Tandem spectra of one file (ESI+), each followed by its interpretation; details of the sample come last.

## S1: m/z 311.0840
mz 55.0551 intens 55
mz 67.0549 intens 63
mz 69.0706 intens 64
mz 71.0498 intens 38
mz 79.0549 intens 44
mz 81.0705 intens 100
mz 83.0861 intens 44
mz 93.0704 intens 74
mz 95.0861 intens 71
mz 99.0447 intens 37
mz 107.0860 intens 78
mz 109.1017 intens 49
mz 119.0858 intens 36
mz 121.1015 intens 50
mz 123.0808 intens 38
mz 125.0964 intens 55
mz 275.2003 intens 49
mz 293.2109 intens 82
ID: Low-mass fragments fit 119.0858 C9H11+, 109.1017 C8H13+, 107.0860 C8H11+, 99.0447 C5H7O2+, 95.0861 C7H11+, 93.0704 C7H9+, 83.0861 C6H11+, 81.0705 C6H9+, 79.0549 C6H7+, 71.0498 C4H7O+, 69.0706 C5H9+, 67.0549 C5H7+, 55.0551 C4H7+. RT 6.8 min.

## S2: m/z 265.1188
mz 55.0551 intens 38 "C4H7+"
mz 57.0707 intens 36 "C4H9+"
mz 67.0549 intens 81 "C5H7+"
mz 69.0706 intens 43 "C5H9+"
mz 79.0548 intens 51 "C6H7+"
mz 81.0705 intens 92 "C6H9+"
mz 93.0704 intens 100 "C7H9+"
mz 95.0497 intens 43 "C6H7O+"
mz 95.0860 intens 77 "C7H11+"
mz 99.0446 intens 41 "C5H7O2+"
mz 105.0703 intens 40 "C8H9+"
mz 107.0860 intens 61 "C8H11+"
mz 119.0856 intens 38 "C9H11+"
mz 121.1014 intens 79 "C9H13+"
mz 135.1169 intens 51 "C10H15+"
mz 151.1117 intens 60 "C10H15O+"
mz 219.2110 intens 44
mz 247.1326 intens 46
ID: Ion formula C13H17N2O4+; adduct and structure open. A better scan would help confirm this. (p = 0.93). RT 6.8 min.

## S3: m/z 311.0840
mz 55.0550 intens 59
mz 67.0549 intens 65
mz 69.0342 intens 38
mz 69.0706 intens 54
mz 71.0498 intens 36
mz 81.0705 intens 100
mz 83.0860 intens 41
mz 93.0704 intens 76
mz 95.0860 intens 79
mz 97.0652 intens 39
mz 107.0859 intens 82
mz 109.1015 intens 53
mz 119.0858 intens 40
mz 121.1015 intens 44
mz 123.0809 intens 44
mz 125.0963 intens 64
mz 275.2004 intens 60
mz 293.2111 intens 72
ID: Ranked ion formulas (unconfirmed): C19H16ClO2+ 0.40; C18H16O3P+ 0.39. Low-mass fragments fit 119.0858 C9H11+, 109.1015 C8H13+, 107.0859 C8H11+, 95.0860 C7H11+, 93.0704 C7H9+, 83.0860 C6H11+, 81.0705 C6H9+, 71.0498 C4H7O+, 69.0706 C5H9+, 69.0342 C4H5O+, 67.0549 C5H7+, 55.0550 C4H7+. RT 6.8 min.

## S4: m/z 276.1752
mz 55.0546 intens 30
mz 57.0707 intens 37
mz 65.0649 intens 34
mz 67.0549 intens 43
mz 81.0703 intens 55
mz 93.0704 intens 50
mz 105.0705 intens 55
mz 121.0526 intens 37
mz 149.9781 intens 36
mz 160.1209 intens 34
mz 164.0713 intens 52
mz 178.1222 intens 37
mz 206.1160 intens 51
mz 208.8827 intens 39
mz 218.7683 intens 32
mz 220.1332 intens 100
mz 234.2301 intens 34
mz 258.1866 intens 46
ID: Ion formula C20H22N+; adduct and structure open. A better scan would help confirm this. RT 6.8 min.

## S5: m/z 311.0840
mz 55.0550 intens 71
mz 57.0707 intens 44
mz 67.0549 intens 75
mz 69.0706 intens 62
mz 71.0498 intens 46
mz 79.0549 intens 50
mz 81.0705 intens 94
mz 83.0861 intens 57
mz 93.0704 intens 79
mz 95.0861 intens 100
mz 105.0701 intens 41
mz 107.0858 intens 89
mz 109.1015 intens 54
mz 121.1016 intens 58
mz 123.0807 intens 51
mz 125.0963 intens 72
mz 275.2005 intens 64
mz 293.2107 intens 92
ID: Low-mass fragments fit 109.1015 C8H13+, 107.0858 C8H11+, 105.0701 C8H9+, 95.0861 C7H11+, 93.0704 C7H9+, 83.0861 C6H11+, 81.0705 C6H9+, 79.0549 C6H7+, 71.0498 C4H7O+, 69.0706 C5H9+, 67.0549 C5H7+, 57.0707 C4H9+, 55.0550 C4H7+. RT 6.8 min.

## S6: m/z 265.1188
mz 55.0550 intens 44 "C4H7+"
mz 67.0549 intens 70 "C5H7+"
mz 71.0862 intens 45 "C5H11+"
mz 79.0548 intens 49 "C6H7+"
mz 81.0705 intens 100 "C6H9+"
mz 85.0654 intens 42 "C5H9O+"
mz 91.0548 intens 49 "C7H7+"
mz 93.0704 intens 85 "C7H9+"
mz 95.0496 intens 61 "C6H7O+"
mz 95.0860 intens 75 "C7H11+"
mz 99.0445 intens 67 "C5H7O2+"
mz 105.0703 intens 43 "C8H9+"
mz 107.0859 intens 55 "C8H11+"
mz 119.0858 intens 51 "C9H11+"
mz 121.1015 intens 68 "C9H13+"
mz 135.1167 intens 39 "C10H15+"
mz 151.1119 intens 46 "C10H15O+"
mz 247.1328 intens 61
ID: Ion formula C13H17N2O4+; adduct and structure open. A better scan would help confirm this. (p = 0.93). RT 6.8 min.

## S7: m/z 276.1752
mz 57.0709 intens 30 "C4H9+"
mz 67.0551 intens 64 "C5H7+"
mz 69.0706 intens 30 "C5H9+"
mz 71.0860 intens 39 "C5H11+"
mz 81.0703 intens 41 "C6H9+"
mz 91.0554 intens 31 "C7H7+"
mz 93.0703 intens 58 "C7H9+"
mz 95.0862 intens 48 "C7H11+"
mz 107.0862 intens 40 "C8H11+"
mz 122.0599 intens 30
mz 151.0392 intens 26
mz 206.1180 intens 63
mz 220.1337 intens 100
mz 237.0751 intens 27
ID: Ion formula C20H22N+; adduct and structure open. A better scan would help confirm this. (p = 0.93). RT 6.8 min.

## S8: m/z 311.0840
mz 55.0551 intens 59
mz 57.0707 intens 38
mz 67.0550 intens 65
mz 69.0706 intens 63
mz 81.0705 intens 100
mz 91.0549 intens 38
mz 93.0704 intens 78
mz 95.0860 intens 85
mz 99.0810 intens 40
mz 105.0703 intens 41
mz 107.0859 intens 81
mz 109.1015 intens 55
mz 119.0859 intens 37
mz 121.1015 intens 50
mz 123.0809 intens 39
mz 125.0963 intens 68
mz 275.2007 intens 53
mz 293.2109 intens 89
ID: Low-mass fragments fit 119.0859 C9H11+, 109.1015 C8H13+, 107.0859 C8H11+, 105.0703 C8H9+, 95.0860 C7H11+, 93.0704 C7H9+, 91.0549 C7H7+, 81.0705 C6H9+, 69.0706 C5H9+, 67.0550 C5H7+, 57.0707 C4H9+, 55.0551 C4H7+. Often a marker: 91.0549 (benzyl or tropylium); isomers are possible. RT 6.9 min.

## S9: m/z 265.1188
mz 55.0551 intens 43 "C4H7+"
mz 57.0707 intens 41 "C4H9+"
mz 67.0550 intens 77 "C5H7+"
mz 79.0548 intens 50 "C6H7+"
mz 81.0705 intens 89 "C6H9+"
mz 93.0704 intens 100 "C7H9+"
mz 95.0497 intens 54 "C6H7O+"
mz 95.0861 intens 88 "C7H11+"
mz 99.0446 intens 70 "C5H7O2+"
mz 105.0702 intens 43 "C8H9+"
mz 107.0859 intens 59 "C8H11+"
mz 109.0651 intens 46 "C7H9O+"
mz 119.0857 intens 46 "C9H11+"
mz 121.1015 intens 76 "C9H13+"
mz 145.1012 intens 41 "C11H13+"
mz 151.1118 intens 57 "C10H15O+"
mz 205.1226 intens 46
mz 247.1328 intens 75
ID: Ion formula C13H17N2O4+; adduct and structure open. A better scan would help confirm this. (p = 0.93). RT 6.9 min.

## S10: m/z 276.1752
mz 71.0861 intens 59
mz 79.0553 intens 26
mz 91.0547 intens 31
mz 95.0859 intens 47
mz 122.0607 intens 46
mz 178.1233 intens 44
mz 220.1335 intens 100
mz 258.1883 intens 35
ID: Ion formula C20H22N+; adduct and structure open. A better scan would help confirm this. RT 6.9 min.

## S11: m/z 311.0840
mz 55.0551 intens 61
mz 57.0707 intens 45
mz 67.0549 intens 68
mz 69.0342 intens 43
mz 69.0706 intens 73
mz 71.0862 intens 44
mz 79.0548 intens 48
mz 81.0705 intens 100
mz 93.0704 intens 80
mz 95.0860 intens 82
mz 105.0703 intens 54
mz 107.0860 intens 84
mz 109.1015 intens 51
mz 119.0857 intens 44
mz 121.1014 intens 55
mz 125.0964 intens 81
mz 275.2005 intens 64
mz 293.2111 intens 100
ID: Low-mass fragments fit 119.0857 C9H11+, 109.1015 C8H13+, 107.0860 C8H11+, 105.0703 C8H9+, 95.0860 C7H11+, 93.0704 C7H9+, 81.0705 C6H9+, 79.0548 C6H7+, 71.0862 C5H11+, 69.0706 C5H9+, 69.0342 C4H5O+, 67.0549 C5H7+, 57.0707 C4H9+, 55.0551 C4H7+. RT 6.9 min.

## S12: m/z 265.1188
mz 67.0550 intens 60 "C5H7+"
mz 79.0549 intens 56 "C6H7+"
mz 81.0705 intens 100 "C6H9+"
mz 91.0548 intens 49 "C7H7+"
mz 93.0705 intens 97 "C7H9+"
mz 95.0497 intens 54 "C6H7O+"
mz 95.0861 intens 87 "C7H11+"
mz 99.0446 intens 79 "C5H7O2+"
mz 105.0703 intens 42 "C8H9+"
mz 107.0860 intens 60 "C8H11+"
mz 109.0652 intens 50 "C7H9O+"
mz 119.0857 intens 57 "C9H11+"
mz 121.0651 intens 51 "C8H9O+"
mz 121.1015 intens 70 "C9H13+"
mz 151.1120 intens 69 "C10H15O+"
mz 161.0963 intens 43 "C11H13O+"
mz 205.1228 intens 46
mz 247.1329 intens 61
ID: Ion formula C13H17N2O4+; adduct and structure open. A better scan would help confirm this. (p = 0.93). RT 6.9 min.

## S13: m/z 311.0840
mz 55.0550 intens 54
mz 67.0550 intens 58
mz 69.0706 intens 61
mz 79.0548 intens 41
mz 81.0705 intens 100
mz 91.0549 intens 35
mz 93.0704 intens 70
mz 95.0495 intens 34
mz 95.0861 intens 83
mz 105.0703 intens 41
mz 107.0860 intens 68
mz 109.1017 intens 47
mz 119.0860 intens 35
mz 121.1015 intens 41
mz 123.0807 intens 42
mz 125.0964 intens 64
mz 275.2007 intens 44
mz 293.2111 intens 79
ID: Low-mass fragments fit 119.0860 C9H11+, 109.1017 C8H13+, 107.0860 C8H11+, 105.0703 C8H9+, 95.0861 C7H11+, 93.0704 C7H9+, 91.0549 C7H7+, 81.0705 C6H9+, 79.0548 C6H7+, 69.0706 C5H9+, 67.0550 C5H7+, 55.0550 C4H7+. Often a marker: 91.0549 (benzyl or tropylium); isomers are possible. RT 6.9 min.

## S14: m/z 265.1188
mz 55.0550 intens 49 "C4H7+"
mz 67.0549 intens 73 "C5H7+"
mz 79.0547 intens 45 "C6H7+"
mz 81.0705 intens 89 "C6H9+"
mz 85.0653 intens 49 "C5H9O+"
mz 93.0704 intens 100 "C7H9+"
mz 95.0497 intens 57 "C6H7O+"
mz 95.0861 intens 82 "C7H11+"
mz 99.0445 intens 75 "C5H7O2+"
mz 105.0702 intens 44 "C8H9+"
mz 107.0859 intens 47 "C8H11+"
mz 109.1015 intens 41 "C8H13+"
mz 121.0651 intens 41 "C8H9O+"
mz 121.1015 intens 59 "C9H13+"
mz 135.0806 intens 48 "C9H11O+"
mz 151.1120 intens 50 "C10H15O+"
mz 205.1226 intens 53
mz 247.1328 intens 66
ID: Ion formula C13H17N2O4+; adduct and structure open. A better scan would help confirm this. (p = 0.93). RT 6.9 min.

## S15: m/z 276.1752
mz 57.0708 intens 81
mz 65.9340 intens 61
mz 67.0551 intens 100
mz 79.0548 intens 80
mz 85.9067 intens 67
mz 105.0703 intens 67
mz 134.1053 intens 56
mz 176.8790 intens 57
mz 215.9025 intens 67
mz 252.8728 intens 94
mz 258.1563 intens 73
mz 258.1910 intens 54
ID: Ion formula C20H22N+; adduct and structure open. A better scan would help confirm this. RT 6.9 min.

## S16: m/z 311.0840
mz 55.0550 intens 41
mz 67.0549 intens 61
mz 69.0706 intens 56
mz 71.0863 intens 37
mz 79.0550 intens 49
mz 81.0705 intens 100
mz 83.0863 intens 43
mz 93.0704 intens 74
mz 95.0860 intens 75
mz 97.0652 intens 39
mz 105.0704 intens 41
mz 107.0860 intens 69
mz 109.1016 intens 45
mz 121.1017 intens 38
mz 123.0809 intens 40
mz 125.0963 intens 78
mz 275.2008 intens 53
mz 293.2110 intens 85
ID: Low-mass fragments fit 109.1016 C8H13+, 107.0860 C8H11+, 105.0704 C8H9+, 95.0860 C7H11+, 93.0704 C7H9+, 83.0863 C6H11+, 81.0705 C6H9+, 79.0550 C6H7+, 71.0863 C5H11+, 69.0706 C5H9+, 67.0549 C5H7+, 55.0550 C4H7+. RT 6.9 min.

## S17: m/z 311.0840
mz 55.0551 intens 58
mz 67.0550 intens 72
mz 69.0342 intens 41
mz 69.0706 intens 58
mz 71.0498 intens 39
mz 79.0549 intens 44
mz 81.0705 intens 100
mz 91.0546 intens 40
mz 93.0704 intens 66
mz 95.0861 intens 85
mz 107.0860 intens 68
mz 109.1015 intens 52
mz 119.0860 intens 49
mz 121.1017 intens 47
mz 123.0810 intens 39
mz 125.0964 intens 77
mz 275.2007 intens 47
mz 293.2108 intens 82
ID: Low-mass fragments fit 119.0860 C9H11+, 109.1015 C8H13+, 107.0860 C8H11+, 95.0861 C7H11+, 93.0704 C7H9+, 91.0546 C7H7+, 81.0705 C6H9+, 79.0549 C6H7+, 71.0498 C4H7O+, 69.0706 C5H9+, 69.0342 C4H5O+, 67.0550 C5H7+, 55.0551 C4H7+. Often a marker: 91.0546 (benzyl or tropylium); isomers are possible. RT 6.9 min.

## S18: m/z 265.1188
mz 55.0551 intens 56 "C4H7+"
mz 57.0707 intens 47 "C4H9+"
mz 67.0549 intens 75 "C5H7+"
mz 69.0706 intens 62 "C5H9+"
mz 71.0863 intens 40 "C5H11+"
mz 79.0549 intens 49 "C6H7+"
mz 81.0706 intens 100 "C6H9+"
mz 85.0654 intens 39 "C5H9O+"
mz 93.0704 intens 94 "C7H9+"
mz 95.0497 intens 42 "C6H7O+"
mz 95.0862 intens 78 "C7H11+"
mz 99.0445 intens 65 "C5H7O2+"
mz 107.0860 intens 48 "C8H11+"
mz 109.0651 intens 40 "C7H9O+"
mz 119.0860 intens 40 "C9H11+"
mz 121.1015 intens 58 "C9H13+"
mz 135.0809 intens 47 "C9H11O+"
mz 247.1328 intens 66
ID: Ion formula C13H17N2O4+; adduct and structure open. A better scan would help confirm this. (p = 0.93). RT 6.9 min.

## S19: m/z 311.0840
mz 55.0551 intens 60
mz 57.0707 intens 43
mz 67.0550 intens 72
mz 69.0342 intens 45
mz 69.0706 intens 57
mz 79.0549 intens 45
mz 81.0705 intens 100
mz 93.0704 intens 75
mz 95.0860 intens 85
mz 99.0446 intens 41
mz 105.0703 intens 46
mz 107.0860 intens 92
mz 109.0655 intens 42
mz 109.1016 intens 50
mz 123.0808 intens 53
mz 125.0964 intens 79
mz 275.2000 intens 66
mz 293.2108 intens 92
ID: Low-mass fragments fit 109.1016 C8H13+, 109.0655 C7H9O+, 107.0860 C8H11+, 105.0703 C8H9+, 99.0446 C5H7O2+, 95.0860 C7H11+, 93.0704 C7H9+, 81.0705 C6H9+, 79.0549 C6H7+, 69.0706 C5H9+, 69.0342 C4H5O+, 67.0550 C5H7+, 57.0707 C4H9+, 55.0551 C4H7+. RT 6.9 min.

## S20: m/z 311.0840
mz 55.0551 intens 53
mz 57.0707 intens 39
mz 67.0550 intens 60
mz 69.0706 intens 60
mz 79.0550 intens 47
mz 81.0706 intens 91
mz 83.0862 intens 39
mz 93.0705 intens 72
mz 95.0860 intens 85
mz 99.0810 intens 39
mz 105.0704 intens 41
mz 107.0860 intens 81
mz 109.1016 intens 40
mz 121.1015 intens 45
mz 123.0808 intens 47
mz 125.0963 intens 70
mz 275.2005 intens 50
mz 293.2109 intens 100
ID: Low-mass fragments fit 109.1016 C8H13+, 107.0860 C8H11+, 105.0704 C8H9+, 99.0810 C6H11O+, 95.0860 C7H11+, 93.0705 C7H9+, 83.0862 C6H11+, 81.0706 C6H9+, 79.0550 C6H7+, 69.0706 C5H9+, 67.0550 C5H7+, 57.0707 C4H9+, 55.0551 C4H7+. RT 6.9 min.

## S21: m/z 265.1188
mz 55.0551 intens 49 "C4H7+"
mz 57.0707 intens 39 "C4H9+"
mz 67.0549 intens 62 "C5H7+"
mz 69.0706 intens 65 "C5H9+"
mz 79.0549 intens 39 "C6H7+"
mz 81.0706 intens 100 "C6H9+"
mz 85.0655 intens 36 "C5H9O+"
mz 93.0704 intens 95 "C7H9+"
mz 95.0496 intens 43 "C6H7O+"
mz 95.0861 intens 79 "C7H11+"
mz 97.1018 intens 35 "C7H13+"
mz 99.0445 intens 58 "C5H7O2+"
mz 105.0703 intens 35 "C8H9+"
mz 107.0859 intens 49 "C8H11+"
mz 109.1017 intens 38 "C8H13+"
mz 121.1017 intens 62 "C9H13+"
mz 135.1171 intens 35 "C10H15+"
mz 247.1329 intens 48
ID: Ion formula C13H17N2O4+; adduct and structure open. A better scan would help confirm this. (p = 0.93). RT 6.9 min.

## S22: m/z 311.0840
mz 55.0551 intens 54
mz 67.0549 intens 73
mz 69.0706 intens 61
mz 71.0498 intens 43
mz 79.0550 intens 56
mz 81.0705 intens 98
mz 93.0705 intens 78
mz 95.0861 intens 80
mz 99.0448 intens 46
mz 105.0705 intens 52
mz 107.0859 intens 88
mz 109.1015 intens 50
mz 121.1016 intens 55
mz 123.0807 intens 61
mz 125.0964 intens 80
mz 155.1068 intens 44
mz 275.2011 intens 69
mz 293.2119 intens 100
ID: Low-mass fragments fit 109.1015 C8H13+, 107.0859 C8H11+, 105.0705 C8H9+, 99.0448 C5H7O2+, 95.0861 C7H11+, 93.0705 C7H9+, 81.0705 C6H9+, 79.0550 C6H7+, 71.0498 C4H7O+, 69.0706 C5H9+, 67.0549 C5H7+, 55.0551 C4H7+. RT 6.9 min.

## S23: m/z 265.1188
mz 55.0551 intens 50 "C4H7+"
mz 57.0707 intens 35 "C4H9+"
mz 67.0549 intens 52 "C5H7+"
mz 69.0706 intens 70 "C5H9+"
mz 71.0862 intens 31 "C5H11+"
mz 79.0549 intens 39 "C6H7+"
mz 81.0705 intens 100 "C6H9+"
mz 83.0861 intens 41 "C6H11+"
mz 93.0704 intens 80 "C7H9+"
mz 95.0496 intens 32 "C6H7O+"
mz 95.0861 intens 72 "C7H11+"
mz 99.0445 intens 39 "C5H7O2+"
mz 107.0860 intens 54 "C8H11+"
mz 109.1016 intens 38 "C8H13+"
mz 121.1015 intens 60 "C9H13+"
mz 135.1171 intens 39 "C10H15+"
mz 247.1324 intens 35
mz 247.2422 intens 43
ID: Ion formula C13H17N2O4+; adduct and structure open. A better scan would help confirm this. (p = 0.93). RT 6.9 min.

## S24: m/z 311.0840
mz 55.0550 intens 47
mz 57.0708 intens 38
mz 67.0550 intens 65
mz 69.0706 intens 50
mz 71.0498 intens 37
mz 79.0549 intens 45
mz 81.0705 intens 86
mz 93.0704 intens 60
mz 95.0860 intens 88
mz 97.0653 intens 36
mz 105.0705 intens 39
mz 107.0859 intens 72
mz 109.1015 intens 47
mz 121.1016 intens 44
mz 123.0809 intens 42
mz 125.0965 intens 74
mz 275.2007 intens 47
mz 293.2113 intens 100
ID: Low-mass fragments fit 109.1015 C8H13+, 107.0859 C8H11+, 105.0705 C8H9+, 95.0860 C7H11+, 93.0704 C7H9+, 81.0705 C6H9+, 79.0549 C6H7+, 71.0498 C4H7O+, 69.0706 C5H9+, 67.0550 C5H7+, 57.0708 C4H9+, 55.0550 C4H7+. RT 6.9 min.

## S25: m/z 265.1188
mz 55.0550 intens 68 "C4H7+"
mz 57.0707 intens 41 "C4H9+"
mz 67.0549 intens 81 "C5H7+"
mz 69.0706 intens 72 "C5H9+"
mz 79.0548 intens 48 "C6H7+"
mz 81.0705 intens 100 "C6H9+"
mz 83.0862 intens 58 "C6H11+"
mz 93.0704 intens 94 "C7H9+"
mz 95.0861 intens 92 "C7H11+"
mz 97.1017 intens 36 "C7H13+"
mz 99.0446 intens 41 "C5H7O2+"
mz 107.0860 intens 56 "C8H11+"
mz 109.1016 intens 52 "C8H13+"
mz 119.0858 intens 32 "C9H11+"
mz 121.1015 intens 78 "C9H13+"
mz 135.1170 intens 43 "C10H15+"
mz 247.1330 intens 35
mz 247.2418 intens 50
ID: Ion formula C13H17N2O4+; adduct and structure open. A better scan would help confirm this. (p = 0.93). RT 6.9 min.

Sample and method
Source given for the study: chemicals
MS platform: Q Exactive Plus
Dose: 0.01 uM
Setting: Metal surface
Time: 45 min
Material: hydroxybupropion
Dataset: Swabbing Project Massive Documents data
